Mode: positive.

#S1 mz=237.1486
#1 95.085 (189) C7H11+
#2 123.081 (384) C8H11O+
#3 127.016 (175)
#4 135.117 (173) C10H15+
#5 137.096 (449) C9H13O+
#6 159.117 (414) C12H15+ (C2H6O3 lost)
#7 177.127 (236) C12H17O+ (C2H4O2 lost)
#8 179.107 (999) C11H15O2+ (C3H6O lost)
#9 194.097 (537)
#10 237.148 (196) C14H21O3+ precursor
Annotation: Ion C14H21O3+, likely [M+H]+ of C14H20O3; structure open. Elutes at 219 s.
Possible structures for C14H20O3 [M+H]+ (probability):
- CC(=O)C=C(C)C12OOC(C=C1C)CC2(C)C (0.47)
- CC(=O)C=C(C)C12OC1(C)C1OC1CC2(C)C (0.12)
- 4-[5-(4-oxopentan-2-yl)furan-2-yl]pentan-2-one, CC(=O)CC(C)c1ccc(C(C)CC(C)=O)o1 (0.10)
- none of these (0.31)

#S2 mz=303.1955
#1 81.070 (313) C6H9+
#2 117.070 (401) C9H9+
#3 159.117 (252) C12H15+
#4 180.102 (999)
#5 199.149 (349) C15H19+
#6 227.143 (275) C16H19O+ (C3H8O2 lost)
#7 239.179 (531) C18H23+ (CH2O2 + H2O lost)
#8 257.190 (937) C18H25O+ (CH2O2 lost)
#9 285.185 (356) C19H25O2+ (H2O lost)
#10 303.195 (331) C19H27O3+ precursor
Annotation: Ion C19H27O3+, likely [M+H]+ of C19H26O3; structure open. Elutes at 213 s.

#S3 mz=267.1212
#1 101.023 (147) C4H5O3+
#2 149.096 (317) C10H13O+
#3 165.055 (277) C9H9O3+
#4 189.091 (122) C12H13O2+ (H7NaO3 lost)
#5 203.107 (323)
#6 207.102 (334) C12H15O3+ (H5NaO2 lost)
#7 221.117 (149)
#8 231.101 (152)
#9 249.112 (87)
#10 267.121 (999) C12H20NaO5+ precursor
Annotation: Tentative composition C12H20NaO5+. This scan alone may not settle the call. Elutes at 195 s.

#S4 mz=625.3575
#1 87.044 (280) C4H7O2+
#2 89.060 (921)
#3 133.086 (478)
#4 180.102 (286) C10H14NO2+
#5 301.154 (444) C17H21N2O3+
#6 343.165 (278) C19H23N2O4+
#7 344.173 (999) C19H24N2O4+•
#8 468.249 (899) C26H34N3O5+
#9 469.253 (265)
#10 593.333 (342) C33H45N4O6+ (CH4O lost)
Annotation: Tentative composition C34H49N4O7+. This scan alone may not settle the call. Elutes at 202 s.

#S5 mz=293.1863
#1 107.086 (77) C8H11+
#2 108.081 (329) C7H10N+
#3 123.081 (59) C8H11O+
#4 127.112 (79) C8H15O+
#5 150.092 (138) C9H12NO+
#6 168.102 (999) C9H14NO2+
#7 169.105 (125)
#8 209.117 (90) C12H17O3+ (C4H8N2 lost)
#9 275.176 (53) C16H23N2O2+ (H2O lost)
#10 293.186 (76) C16H25N2O3+ precursor
Annotation: The ion is C16H25N2O3+. This scan alone may not settle the call. Elutes at 213 s.

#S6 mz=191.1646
#1 57.070 (208) C4H9+
#2 59.050 (999) C3H7O+
#3 60.053 (37)
#4 93.070 (33)
#5 110.009 (46)
#6 119.086 (42)
#7 128.019 (168)
#8 133.101 (73)
#9 135.117 (127)
#10 175.148 (52)
Annotation: Ion C10H23O3+, likely [M+H]+ of C10H22O3; structure open. Likely class: Organooxygen compounds. Elutes at 219 s.
Possible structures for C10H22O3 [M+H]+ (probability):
- 1-(1-butoxypropan-2-yloxy)propan-2-ol, CCCCOCC(C)OCC(C)O (0.17)
- none of these (0.83)

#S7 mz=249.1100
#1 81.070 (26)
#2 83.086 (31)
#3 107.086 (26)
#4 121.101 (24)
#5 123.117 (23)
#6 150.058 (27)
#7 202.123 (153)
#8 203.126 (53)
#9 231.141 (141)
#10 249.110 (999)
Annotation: Tentative composition C12H18NaO4+. This scan alone may not settle the call. Elutes at 213 s.

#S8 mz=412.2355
#1 67.055 (346) C5H7+
#2 81.070 (467) C6H9+
#3 95.085 (506) C7H11+
#4 97.101 (529) C7H13+
#5 109.101 (289) C8H13+
#6 125.096 (753) C8H13O+
#7 171.102 (494) C9H15O3+
#8 189.112 (799) C9H17O4+
#9 277.216 (999)
#10 279.232 (768)
Annotation: Tentative composition C18H38NO7S+. Elutes at 205 s.

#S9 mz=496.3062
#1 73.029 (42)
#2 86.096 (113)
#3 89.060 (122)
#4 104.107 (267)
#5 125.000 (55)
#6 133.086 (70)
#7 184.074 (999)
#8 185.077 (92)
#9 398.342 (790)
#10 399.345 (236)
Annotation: Low-mass fragments fit 133.086 C6H13O3+, 104.107 C5H14NO+, 89.060 C4H9O2+, 86.096 C5H12N+. No confident formula. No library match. Elutes at 203 s.

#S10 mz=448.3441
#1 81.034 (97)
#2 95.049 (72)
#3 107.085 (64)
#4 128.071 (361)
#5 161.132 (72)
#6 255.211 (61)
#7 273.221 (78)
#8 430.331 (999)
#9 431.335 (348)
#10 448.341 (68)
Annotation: Low-mass fragments fit 161.132 C12H17+, 128.071 C6H10NO2+, 107.085 C8H11+, 95.049 C6H7O+, 81.034 C5H5O+. No confident formula. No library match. Elutes at 204 s.

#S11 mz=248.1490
#1 57.034 (231) C3H5O+
#2 59.050 (360) C3H7O+
#3 71.049 (243) C4H7O+
#4 85.065 (128) C5H9O+
#5 99.044 (137) C5H7O2+
#6 101.060 (340) C5H9O2+
#7 121.101 (151) C9H13+
#8 123.081 (140) C8H11O+
#9 124.087 (999)
#10 125.091 (181)
Annotation: Ion C11H22NO5+, likely [M+NH4]+ of C11H18O5; structure open. This scan alone may not settle the call. Elutes at 220 s.

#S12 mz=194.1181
#1 82.065 (178) C5H8N+
#2 89.060 (299)
#3 94.065 (321) C6H8N+
#4 135.044 (174) C8H7O2+ (C3H9N lost)
#5 135.117 (267) C10H15+ (CHNO2 lost)
#6 138.055 (999) C7H8NO2+ (C4H8 lost)
#7 141.971 (146)
#8 148.112 (498) C10H14N+ (CH2O2 lost)
#9 170.973 (204)
#10 194.118 (811) C11H16NO2+ precursor
Annotation: Ion C11H16NO2+, likely [M+H]+ of C11H15NO2; structure open. Elutes at 208 s.

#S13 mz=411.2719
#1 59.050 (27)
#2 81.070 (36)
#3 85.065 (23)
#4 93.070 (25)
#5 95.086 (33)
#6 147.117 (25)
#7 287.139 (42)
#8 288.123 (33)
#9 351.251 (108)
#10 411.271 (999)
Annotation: Precursor loses C2H4O2 to 351.251. Low-mass fragments fit 147.117 C11H15+, 95.086 C7H11+, 93.070 C7H9+, 85.065 C5H9O+, 81.070 C6H9+. No confident formula. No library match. Elutes at 216 s.

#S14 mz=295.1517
#1 60.045 (130)
#2 61.040 (197)
#3 81.070 (44) C6H9+
#4 95.085 (56) C7H11+
#5 107.049 (69) C7H7O+
#6 125.060 (44) C7H9O2+
#7 133.065 (89) C9H9O+
#8 169.105 (57)
#9 209.117 (76) C12H17O3+ (C2H7NaO2 lost)
#10 295.152 (999) C14H24NaO5+ precursor
Annotation: Ion C14H24NaO5+, likely [M+Na]+ of C14H24O5; structure open. This ion alone may not settle the call. Elutes at 211 s.

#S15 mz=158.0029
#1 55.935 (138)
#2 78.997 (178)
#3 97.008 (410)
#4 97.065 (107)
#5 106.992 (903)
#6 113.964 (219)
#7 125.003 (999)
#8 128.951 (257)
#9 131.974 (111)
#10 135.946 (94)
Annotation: No confident formula. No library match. Elutes at 214 s.

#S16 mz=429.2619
#1 81.070 (111) C6H9+
#2 91.888 (86)
#3 107.086 (96) C8H11+
#4 121.102 (107) C9H13+
#5 125.096 (110) C8H13O+
#6 133.101 (88) C10H13+
#7 165.091 (95) C10H13O2+
#8 180.102 (108)
#9 390.300 (141)
#10 429.261 (999) C24H38NaO5+ precursor
Annotation: Tentative composition C24H38NaO5+. This ion alone may not settle the call. Elutes at 222 s.

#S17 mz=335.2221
#1 81.034 (286) C5H5O+
#2 81.070 (268) C6H9+
#3 89.060 (999)
#4 93.070 (239) C7H9+
#5 95.085 (286) C7H11+
#6 97.065 (245) C6H9O+
#7 102.068 (240)
#8 107.086 (258) C8H11+
#9 133.086 (382)
#10 176.071 (238)
Annotation: Ion C20H31O4+, likely [M+H]+ of C20H30O4; structure open. Elutes at 214 s.

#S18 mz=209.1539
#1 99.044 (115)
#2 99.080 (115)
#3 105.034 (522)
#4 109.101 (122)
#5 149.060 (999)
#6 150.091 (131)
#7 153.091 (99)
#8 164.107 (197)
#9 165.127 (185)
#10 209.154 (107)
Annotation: Ion C13H21O2+, likely [M+H]+ of C13H20O2; structure open. Some main peaks are unassigned, so the spectrum may be mixed. Elutes at 200 s.

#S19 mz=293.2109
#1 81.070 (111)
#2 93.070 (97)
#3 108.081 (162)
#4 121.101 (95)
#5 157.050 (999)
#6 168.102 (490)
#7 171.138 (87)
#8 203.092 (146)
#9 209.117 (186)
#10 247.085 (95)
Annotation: The ion is C18H29O3+. This scan alone may not settle the call. Some main peaks are unassigned, so the spectrum may be mixed. Elutes at 218 s.

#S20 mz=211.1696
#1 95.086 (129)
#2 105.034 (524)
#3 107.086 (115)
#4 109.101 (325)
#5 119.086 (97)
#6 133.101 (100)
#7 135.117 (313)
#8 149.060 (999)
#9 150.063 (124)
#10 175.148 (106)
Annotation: Ion C13H23O2+, likely [M+H]+ of C13H22O2; structure open. Elutes at 207 s.

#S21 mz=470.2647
#1 55.055 (122) C4H7+
#2 83.086 (198) C6H11+
#3 126.091 (193) C7H12NO+
#4 166.086 (196) C9H12NO2+
#5 180.102 (133) C10H14NO2+
#6 285.159 (61) C17H21N2O2+
#7 344.173 (48)
#8 345.181 (999) C19H25N2O4+
#9 346.184 (196)
#10 470.265 (599) C26H36N3O5+ precursor
Annotation: Tentative composition C26H36N3O5+. Possibly formed in the source. Elutes at 196 s.

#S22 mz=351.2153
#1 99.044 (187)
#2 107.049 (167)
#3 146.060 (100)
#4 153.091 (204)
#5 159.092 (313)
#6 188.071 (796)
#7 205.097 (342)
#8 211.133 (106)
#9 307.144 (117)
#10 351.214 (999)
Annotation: Low-mass fragments fit 159.092 C10H11N2+, 153.091 C9H13O2+, 107.049 C7H7O+, 99.044 C5H7O2+. No confident formula. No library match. Elutes at 207 s.

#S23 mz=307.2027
#1 83.086 (46) C6H11+
#2 98.060 (44) C5H8NO+
#3 122.097 (304) C8H12N+
#4 126.092 (84) C7H12NO+
#5 164.107 (102) C10H14NO+
#6 182.118 (999) C10H16NO2+
#7 183.121 (98)
#8 247.180 (202) C15H23N2O+ (C2H4O2 lost)
#9 290.211 (45)
#10 307.202 (111) C17H27N2O3+ precursor
Annotation: Tentative composition C17H27N2O3+. Elutes at 219 s.

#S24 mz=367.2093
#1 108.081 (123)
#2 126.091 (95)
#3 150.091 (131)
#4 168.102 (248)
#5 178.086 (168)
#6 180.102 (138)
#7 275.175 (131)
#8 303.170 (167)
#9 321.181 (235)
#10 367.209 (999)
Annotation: Tentative composition C18H32NaO6+. This scan alone may not settle the call. Some main peaks are unassigned, so the spectrum may be mixed. Elutes at 198 s.

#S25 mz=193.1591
#1 89.060 (503)
#2 107.086 (471) C8H11+ (C5H10O lost)
#3 109.101 (455) C8H13+ (C5H8O lost)
#4 119.086 (405) C9H11+ (C4H10O lost)
#5 133.101 (462) C10H13+ (C3H8O lost)
#6 135.044 (491)
#7 135.117 (999) C10H15+ (C3H6O lost)
#8 148.112 (820)
#9 170.973 (614)
#10 175.148 (424) C13H19+ (H2O lost)
Annotation: Tentative composition C13H21O+. Elutes at 206 s.

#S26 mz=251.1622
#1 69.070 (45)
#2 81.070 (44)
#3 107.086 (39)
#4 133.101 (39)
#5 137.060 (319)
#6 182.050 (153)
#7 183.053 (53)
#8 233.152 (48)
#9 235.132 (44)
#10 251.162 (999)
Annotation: Tentative composition C13H24NaO3+. This scan alone may not settle the call. Elutes at 221 s.

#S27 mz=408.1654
#1 167.070 (92) C9H11O3+
#2 271.096 (75) C16H15O4+
#3 281.081 (122) C17H13O4+
#4 313.107 (606) C18H17O5+ (C2H9NO3 lost)
#5 314.110 (134)
#6 355.117 (999) C20H19O6+ (2 H2O + NH3 lost)
#7 356.121 (260)
#8 357.123 (37)
#9 373.128 (161) C20H21O7+ (H2O + NH3 lost)
#10 374.131 (41)
Annotation: Tentatively COc1cc(CCC(=O)O)cc(-c2cc(CCC(=O)O)cc(OC)c2O)c1O (C20H22O8, [M+NH4]+). Likely class: Phenylpropanoic acids. Elutes at 198 s.
Possible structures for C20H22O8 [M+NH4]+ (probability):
- COc1cc(CCC(=O)O)cc(-c2cc(CCC(=O)O)cc(OC)c2O)c1O (0.63)
- none of these (0.37)

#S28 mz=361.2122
#1 83.086 (68) C6H11+
#2 126.092 (101) C7H12NO+
#3 134.097 (174) C9H12N+
#4 176.107 (210) C11H14NO+
#5 194.118 (61) C11H16NO2+
#6 218.118 (82) C13H16NO2+
#7 236.128 (999) C13H18NO3+
#8 237.131 (115)
#9 291.195 (49) C18H27O3+ (C2H2N2O lost)
#10 307.191 (57) C18H27O4+ (C2H2N2 lost)
Annotation: Tentative composition C20H29N2O4+. This scan alone may not settle the call. Elutes at 217 s.

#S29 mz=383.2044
#1 59.050 (999) C3H7O+
#2 81.070 (95) C6H9+
#3 95.049 (109) C6H7O+
#4 95.086 (89) C7H11+
#5 117.091 (264) C6H13O2+
#6 123.042 (484) C5H8NaO2+
#7 126.092 (134)
#8 167.068 (146) C7H12NaO3+
#9 175.133 (114) C9H19O3+
#10 383.204 (400) C18H32NaO7+ precursor
Annotation: Tentative composition C18H32NaO7+. This ion alone may not settle the call. Elutes at 208 s.

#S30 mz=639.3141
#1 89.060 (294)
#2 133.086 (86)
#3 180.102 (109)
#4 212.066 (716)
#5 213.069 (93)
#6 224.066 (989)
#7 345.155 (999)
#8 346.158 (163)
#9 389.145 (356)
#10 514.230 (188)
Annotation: Low-mass fragments fit 133.086 C6H13O3+, 89.060 C4H9O2+. No confident formula. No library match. Elutes at 204 s.

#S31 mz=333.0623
#1 81.070 (38) C6H9+
#2 89.060 (82) C4H9O2+
#3 109.065 (36) C7H9O+
#4 125.096 (32) C8H13O+
#5 133.086 (54)
#6 137.060 (33) C8H9O2+
#7 149.060 (46) C9H9O2+
#8 210.113 (87)
#9 232.112 (38)
#10 333.063 (999) C12H14N4NaO4S+ precursor
Annotation: The ion is C12H14N4NaO4S+. Likely class: Benzene and substituted derivatives. This ion alone may not settle the call. Elutes at 204 s.

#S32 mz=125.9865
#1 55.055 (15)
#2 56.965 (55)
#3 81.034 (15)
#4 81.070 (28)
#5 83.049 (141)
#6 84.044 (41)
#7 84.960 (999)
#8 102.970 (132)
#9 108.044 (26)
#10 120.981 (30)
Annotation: Probably not a sample metabolite as such: calcium adduct ion, CaC3H4NO2+. Elutes at 201 s.

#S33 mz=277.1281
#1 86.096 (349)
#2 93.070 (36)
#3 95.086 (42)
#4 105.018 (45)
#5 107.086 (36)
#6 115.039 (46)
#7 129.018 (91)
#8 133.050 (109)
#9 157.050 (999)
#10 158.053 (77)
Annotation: Low-mass fragments fit 157.050 C7H9O4+, 133.050 C5H9O4+, 129.018 C5H5O4+, 86.096 C5H12N+. No confident formula. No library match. Elutes at 218 s.

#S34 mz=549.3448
#1 89.060 (50)
#2 126.091 (58) C7H12NO+
#3 299.175 (405) C18H23N2O2+
#4 300.183 (999) C18H24N2O2+•
#5 301.190 (454) C18H25N2O2+
#6 302.194 (76)
#7 424.259 (247) C25H34N3O3+
#8 425.265 (109)
#9 426.275 (156) C25H36N3O3+
#10 549.344 (190) C32H45N4O4+ precursor
Annotation: Ion C32H45N4O4+, likely [M+H]+ of C32H44N4O4; structure open. Likely class: Tetrapyrroles and derivatives. This scan alone may not settle the call. Elutes at 221 s.

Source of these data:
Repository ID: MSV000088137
